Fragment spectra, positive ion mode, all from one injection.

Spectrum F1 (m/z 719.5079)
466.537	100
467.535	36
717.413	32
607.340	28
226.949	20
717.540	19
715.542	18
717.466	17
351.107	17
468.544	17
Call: Tentative composition C40H72NaO9+. This ion alone may not settle the call. Some main peaks are unassigned, so the spectrum may be mixed. Elutes at 582 s.

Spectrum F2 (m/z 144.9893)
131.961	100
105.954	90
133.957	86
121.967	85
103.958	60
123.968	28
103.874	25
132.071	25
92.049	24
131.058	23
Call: Reads as inorganic or metal-containing ion. Estimated probability 0.80. Elutes at 780 s.

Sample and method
Organisms in the study include: Acropora, Porites
Mass spectrometer: maXis
Transect sample: E
Extract: 70% methanol
Material: coral or algae tissue disc
Method: maXis qTOF positive mode
Setting: Starbuck island
Title: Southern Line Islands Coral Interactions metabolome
